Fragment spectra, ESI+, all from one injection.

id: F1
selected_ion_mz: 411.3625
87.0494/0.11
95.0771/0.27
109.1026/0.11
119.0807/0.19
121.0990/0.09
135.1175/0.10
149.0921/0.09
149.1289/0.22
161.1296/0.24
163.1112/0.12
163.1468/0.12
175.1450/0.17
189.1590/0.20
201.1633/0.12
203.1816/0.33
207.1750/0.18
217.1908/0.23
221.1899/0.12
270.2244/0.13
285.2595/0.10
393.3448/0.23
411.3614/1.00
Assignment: Tentative composition C29H47O+. A better scan would help confirm this. Much of the strong signal is not assigned to this ion. Observed at 5.3 min.

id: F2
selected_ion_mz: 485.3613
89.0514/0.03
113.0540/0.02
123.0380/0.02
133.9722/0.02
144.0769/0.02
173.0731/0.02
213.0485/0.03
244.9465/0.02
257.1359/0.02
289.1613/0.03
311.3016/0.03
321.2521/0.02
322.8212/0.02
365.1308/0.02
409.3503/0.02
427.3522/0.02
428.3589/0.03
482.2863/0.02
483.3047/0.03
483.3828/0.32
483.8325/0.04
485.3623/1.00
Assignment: Tentative composition C29H50NaO4+. Another ion of the same compound would help confirm this. Observed at 5.3 min.

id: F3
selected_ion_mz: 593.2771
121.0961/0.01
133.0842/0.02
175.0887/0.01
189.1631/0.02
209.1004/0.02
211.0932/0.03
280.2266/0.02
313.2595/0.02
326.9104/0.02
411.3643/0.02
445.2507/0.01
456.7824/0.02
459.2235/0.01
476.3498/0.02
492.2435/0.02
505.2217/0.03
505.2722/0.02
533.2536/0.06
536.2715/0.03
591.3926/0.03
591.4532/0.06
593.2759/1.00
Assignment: Precursor loses C2H4O2 to 533.2536. Formula: undetermined. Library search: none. Observed at 5.3 min.

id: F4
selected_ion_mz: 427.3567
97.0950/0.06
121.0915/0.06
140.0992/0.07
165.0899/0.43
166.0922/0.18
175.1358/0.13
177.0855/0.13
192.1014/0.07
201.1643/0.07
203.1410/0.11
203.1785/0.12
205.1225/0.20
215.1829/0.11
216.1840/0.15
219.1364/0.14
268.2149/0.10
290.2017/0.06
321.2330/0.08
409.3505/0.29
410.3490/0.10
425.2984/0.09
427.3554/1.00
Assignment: Tentative composition C29H47O2+. Observed at 5.3 min.

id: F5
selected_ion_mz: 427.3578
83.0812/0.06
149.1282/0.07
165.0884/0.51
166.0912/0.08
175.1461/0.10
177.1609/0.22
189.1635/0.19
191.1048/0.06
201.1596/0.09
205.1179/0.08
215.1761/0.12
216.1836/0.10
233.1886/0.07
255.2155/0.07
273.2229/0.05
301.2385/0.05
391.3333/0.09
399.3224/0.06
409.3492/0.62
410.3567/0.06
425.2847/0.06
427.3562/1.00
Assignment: Tentative composition C29H47O2+. Observed at 5.4 min.

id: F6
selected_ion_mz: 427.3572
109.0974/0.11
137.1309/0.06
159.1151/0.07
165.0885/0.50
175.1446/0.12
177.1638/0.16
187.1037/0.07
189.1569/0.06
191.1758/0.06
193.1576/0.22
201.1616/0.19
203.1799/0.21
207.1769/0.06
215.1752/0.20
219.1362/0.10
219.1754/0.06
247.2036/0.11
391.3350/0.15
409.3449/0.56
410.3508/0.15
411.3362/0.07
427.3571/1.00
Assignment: Tentative composition C29H47O2+. Observed at 5.4 min.
Fragment ions: 427.3571 C29H47O2+ (precursor) | 409.3449 C29H45O+ loss of H2O | 391.3350 C29H43+ loss of 2 H2O | 247.2036 C17H27O+ | 219.1754 C15H23O+ | 219.1362 C14H19O2+ | 203.1799 C15H23+ | 201.1616 C15H21+ | 193.1576 C13H21O+ | 177.1638 C13H21+ | 165.0885 C10H13O2+ | 159.1151 C12H15+ | 137.1309 C10H17+
Candidates for C29H46O2 [M+H]+, with the chance of each: CC1C(O)CCC2(C)C1CCC1(C)C2CC=C2C3CC(C)(C)CCC3(C=O)CCC21C: 0.10 | CC1CCC2(C)C(=O)C=C3C(CCC4C3(C)CCC3C(C)(C)C(O)CCC43C)C2C1C: 0.04 | other: 0.86

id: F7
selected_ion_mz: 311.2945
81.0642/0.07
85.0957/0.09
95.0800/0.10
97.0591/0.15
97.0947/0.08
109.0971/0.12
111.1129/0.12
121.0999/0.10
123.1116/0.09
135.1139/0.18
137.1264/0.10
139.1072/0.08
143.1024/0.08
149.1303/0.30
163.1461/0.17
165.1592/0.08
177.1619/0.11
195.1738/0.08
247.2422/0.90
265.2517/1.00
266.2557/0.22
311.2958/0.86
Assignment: Tentatively the lipid FA 18:1 ethyl ester (C20H38O2, [M+H]+). Observed at 5.4 min.
Fragment ions: 311.2958 C20H39O2+ (precursor) | 265.2517 C18H33O+ loss of C2H6O | 247.2422 C18H31+ loss of C2H8O2 | 195.1738 C13H23O+ | 163.1461 C12H19+ | 149.1303 C11H17+ | 121.0999 C9H13+

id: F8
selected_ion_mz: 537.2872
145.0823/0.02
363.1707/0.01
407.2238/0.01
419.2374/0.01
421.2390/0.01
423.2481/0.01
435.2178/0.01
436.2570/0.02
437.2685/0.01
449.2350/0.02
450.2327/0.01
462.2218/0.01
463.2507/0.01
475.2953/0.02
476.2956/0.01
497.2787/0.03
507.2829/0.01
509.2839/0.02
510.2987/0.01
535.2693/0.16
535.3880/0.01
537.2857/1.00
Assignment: Tentative composition C33H37N4O3+. Observed at 5.5 min.

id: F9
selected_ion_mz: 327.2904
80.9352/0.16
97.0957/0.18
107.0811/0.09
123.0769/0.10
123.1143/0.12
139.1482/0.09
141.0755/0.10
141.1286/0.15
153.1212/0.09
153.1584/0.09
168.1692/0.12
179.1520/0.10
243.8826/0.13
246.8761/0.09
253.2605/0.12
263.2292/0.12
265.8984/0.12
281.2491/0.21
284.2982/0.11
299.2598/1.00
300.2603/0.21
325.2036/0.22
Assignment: Composition C20H39O3+; not identified further. A better scan would help confirm this. Observed at 5.5 min.

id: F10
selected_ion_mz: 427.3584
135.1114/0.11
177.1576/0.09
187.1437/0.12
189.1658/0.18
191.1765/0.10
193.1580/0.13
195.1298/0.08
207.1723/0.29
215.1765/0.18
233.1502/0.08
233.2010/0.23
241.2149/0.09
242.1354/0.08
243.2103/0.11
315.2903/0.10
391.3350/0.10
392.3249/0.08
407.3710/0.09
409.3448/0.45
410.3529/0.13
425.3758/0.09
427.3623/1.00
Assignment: Precursor loses H2O to 409.3448, 2 H2O to 391.3350. Formula: undetermined. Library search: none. Observed at 5.5 min.

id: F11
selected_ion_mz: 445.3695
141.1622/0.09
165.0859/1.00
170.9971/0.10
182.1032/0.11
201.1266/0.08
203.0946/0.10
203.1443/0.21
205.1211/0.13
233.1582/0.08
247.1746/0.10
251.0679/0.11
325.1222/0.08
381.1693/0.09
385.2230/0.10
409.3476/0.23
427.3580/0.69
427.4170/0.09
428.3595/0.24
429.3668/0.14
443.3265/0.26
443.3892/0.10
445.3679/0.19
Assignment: Tentative composition C29H49O3+. A better scan would help confirm this. Observed at 5.7 min.

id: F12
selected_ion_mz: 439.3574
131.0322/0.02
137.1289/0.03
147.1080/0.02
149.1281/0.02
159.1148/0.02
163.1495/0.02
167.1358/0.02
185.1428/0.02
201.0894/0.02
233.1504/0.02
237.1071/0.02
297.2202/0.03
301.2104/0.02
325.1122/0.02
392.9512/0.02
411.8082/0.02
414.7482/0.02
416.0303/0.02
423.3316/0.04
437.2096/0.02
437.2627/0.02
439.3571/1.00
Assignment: Tentative composition C30H47O2+. A better scan would help confirm this. Observed at 5.9 min.

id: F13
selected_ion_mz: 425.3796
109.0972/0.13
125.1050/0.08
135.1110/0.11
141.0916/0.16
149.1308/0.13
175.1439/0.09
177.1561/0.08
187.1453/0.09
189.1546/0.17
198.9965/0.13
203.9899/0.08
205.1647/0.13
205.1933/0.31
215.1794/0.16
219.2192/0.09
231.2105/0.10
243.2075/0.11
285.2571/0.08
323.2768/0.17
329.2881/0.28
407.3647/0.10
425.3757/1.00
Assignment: Composition C30H49O+; not identified further. A better scan would help confirm this. Observed at 5.9 min.

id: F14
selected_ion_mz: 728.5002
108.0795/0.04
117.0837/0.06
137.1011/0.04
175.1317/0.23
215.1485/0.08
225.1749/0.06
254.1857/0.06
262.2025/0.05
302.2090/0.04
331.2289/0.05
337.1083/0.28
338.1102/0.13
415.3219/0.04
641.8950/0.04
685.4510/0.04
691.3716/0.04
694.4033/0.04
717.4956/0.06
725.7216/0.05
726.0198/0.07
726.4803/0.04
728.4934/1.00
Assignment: Tentative formulas, best first: C43H71NO6P+ 0.08. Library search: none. Observed at 5.9 min.

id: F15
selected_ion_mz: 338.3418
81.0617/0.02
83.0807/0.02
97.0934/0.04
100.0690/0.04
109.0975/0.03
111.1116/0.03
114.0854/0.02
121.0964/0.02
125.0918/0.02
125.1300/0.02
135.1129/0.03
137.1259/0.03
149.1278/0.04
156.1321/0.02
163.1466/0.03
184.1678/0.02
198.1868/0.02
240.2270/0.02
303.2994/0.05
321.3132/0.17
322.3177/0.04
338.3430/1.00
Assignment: Composition C22H44NO+; not identified further. A better scan would help confirm this. Observed at 5.9 min.

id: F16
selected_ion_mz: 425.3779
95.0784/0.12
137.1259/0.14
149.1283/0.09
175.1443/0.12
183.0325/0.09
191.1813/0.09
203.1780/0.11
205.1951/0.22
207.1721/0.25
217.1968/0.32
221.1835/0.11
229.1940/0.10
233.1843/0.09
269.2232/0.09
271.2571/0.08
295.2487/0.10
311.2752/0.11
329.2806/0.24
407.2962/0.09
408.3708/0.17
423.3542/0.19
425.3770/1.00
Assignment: Tentative composition C30H49O+. Observed at 5.9 min.

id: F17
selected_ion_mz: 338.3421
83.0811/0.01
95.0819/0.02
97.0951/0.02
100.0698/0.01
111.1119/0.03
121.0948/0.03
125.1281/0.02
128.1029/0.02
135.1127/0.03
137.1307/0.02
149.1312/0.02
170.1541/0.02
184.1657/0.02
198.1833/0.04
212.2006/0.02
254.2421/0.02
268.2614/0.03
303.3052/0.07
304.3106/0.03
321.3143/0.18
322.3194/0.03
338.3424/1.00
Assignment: Likely the lipid FA 22:1 amide (C22H43NO, [M+H]+). A better scan would help confirm this. Observed at 5.9 min.
Fragment ions: 338.3424 C22H44NO+ (precursor) | 321.3143 C22H41O+ loss of NH3 | 303.3052 C22H39+ loss of H2O + NH3 | 268.2614 C17H34NO+ loss of C5H10 | 212.2006 C13H26NO+ | 198.1833 C12H24NO+ | 170.1541 C10H20NO+ | 149.1312 C11H17+ | 137.1307 C10H17+

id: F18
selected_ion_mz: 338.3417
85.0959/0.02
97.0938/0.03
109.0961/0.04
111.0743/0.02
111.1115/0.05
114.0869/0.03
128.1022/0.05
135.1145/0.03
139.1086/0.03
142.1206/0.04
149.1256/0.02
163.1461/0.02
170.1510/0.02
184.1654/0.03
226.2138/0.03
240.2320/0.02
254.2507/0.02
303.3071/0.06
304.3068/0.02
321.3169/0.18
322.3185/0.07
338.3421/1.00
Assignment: Likely the lipid FA 22:1 amide (C22H43NO, [M+H]+). Observed at 5.9 min.
Fragment ions: 338.3421 C22H44NO+ (precursor) | 321.3169 C22H41O+ loss of NH3 | 240.2320 C15H30NO+ loss of C7H14 | 226.2138 C14H28NO+ | 163.1461 C12H19+ | 142.1206 C8H16NO+ | 135.1145 C10H15+

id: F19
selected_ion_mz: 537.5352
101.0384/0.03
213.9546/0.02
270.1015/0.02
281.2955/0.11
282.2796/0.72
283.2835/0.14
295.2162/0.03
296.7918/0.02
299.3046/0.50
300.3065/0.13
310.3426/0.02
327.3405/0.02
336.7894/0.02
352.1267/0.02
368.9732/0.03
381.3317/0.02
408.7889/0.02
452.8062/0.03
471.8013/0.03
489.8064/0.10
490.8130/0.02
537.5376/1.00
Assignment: [M+H]+ of C34H68N2O2; a weak lead is N-[2-(hexadecanoylamino)ethyl]hexadecanamide, CCCCCCCCCCCCCCCC(=O)NCCNC(=O)CCCCCCCCCCCCCCC or something close to it. Class: Fatty Acyls. Observed at 5.9 min.
Fragment ions: 537.5376 C34H69N2O2+ (precursor) | 299.3046 C18H39N2O+ | 282.2796 C18H36NO+ | 281.2955 C18H37N2+
Candidates for C34H68N2O2 [M+H]+, with the chance of each: N-[2-(hexadecanoylamino)ethyl]hexadecanamide, CCCCCCCCCCCCCCCC(=O)NCCNC(=O)CCCCCCCCCCCCCCC: 0.63 | other: 0.37

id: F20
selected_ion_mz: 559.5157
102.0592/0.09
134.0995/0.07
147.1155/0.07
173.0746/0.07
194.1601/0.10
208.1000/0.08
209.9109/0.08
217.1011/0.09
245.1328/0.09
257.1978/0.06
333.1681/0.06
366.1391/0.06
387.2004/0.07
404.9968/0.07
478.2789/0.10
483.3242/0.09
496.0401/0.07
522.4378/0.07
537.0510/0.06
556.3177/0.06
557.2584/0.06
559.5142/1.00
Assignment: Composition C34H68N2NaO2+; not identified further. Another ion of the same compound would help confirm this. Observed at 5.9 min.

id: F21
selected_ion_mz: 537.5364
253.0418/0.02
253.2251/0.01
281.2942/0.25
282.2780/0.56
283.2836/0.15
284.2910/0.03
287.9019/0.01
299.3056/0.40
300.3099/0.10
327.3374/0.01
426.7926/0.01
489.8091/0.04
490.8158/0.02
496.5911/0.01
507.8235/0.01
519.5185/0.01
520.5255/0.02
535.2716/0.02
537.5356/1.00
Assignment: [M+H]+ of C34H68N2O2; a weak lead is N-[2-(hexadecanoylamino)ethyl]hexadecanamide, CCCCCCCCCCCCCCCC(=O)NCCNC(=O)CCCCCCCCCCCCCCC or something close to it. Observed at 6.0 min.
Fragment ions: 537.5356 C34H69N2O2+ (precursor) | 299.3056 C18H39N2O+ | 284.2910 C18H38NO+ | 282.2780 C18H36NO+ | 281.2942 C18H37N2+
Candidates for C34H68N2O2 [M+H]+, with the chance of each: N-[2-(hexadecanoylamino)ethyl]hexadecanamide, CCCCCCCCCCCCCCCC(=O)NCCNC(=O)CCCCCCCCCCCCCCC: 0.63 | other: 0.37

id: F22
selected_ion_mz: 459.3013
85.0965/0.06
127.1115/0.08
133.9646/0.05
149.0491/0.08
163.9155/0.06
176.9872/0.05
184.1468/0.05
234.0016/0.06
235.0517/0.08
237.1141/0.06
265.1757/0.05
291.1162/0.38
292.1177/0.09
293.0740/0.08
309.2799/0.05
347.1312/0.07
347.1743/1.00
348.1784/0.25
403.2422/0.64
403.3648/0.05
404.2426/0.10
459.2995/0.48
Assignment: [M+H]+ of C28H43O3P; best candidate, uncertain: bis(2,4-ditert-butylphenyl) hydrogen phosphite, CC(C)(C)c1ccc(OP(O)Oc2ccc(C(C)(C)C)cc2C(C)(C)C)c(C(C)(C)C)c1. Observed at 6.0 min.
Fragment ions: 459.2995 C28H44O3P+ (precursor) | 347.1743 C20H28O3P+ | 291.1162 C16H20O3P+
Candidates for C28H43O3P [M+H]+, with the chance of each: bis(2,4-ditert-butylphenyl) hydrogen phosphite, CC(C)(C)c1ccc(OP(O)Oc2ccc(C(C)(C)C)cc2C(C)(C)C)c(C(C)(C)C)c1: 0.52 | bis(2,6-ditert-butylphenyl) hydrogen phosphite, CC(C)(C)c1cccc(C(C)(C)C)c1OP(O)Oc1c(C(C)(C)C)cccc1C(C)(C)C: 0.03 | other: 0.45

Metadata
Organism: Homo sapiens
Acquired on: maXis
Clinical group: healthy
Material: feces
Data set: DrugMetabolism
Repository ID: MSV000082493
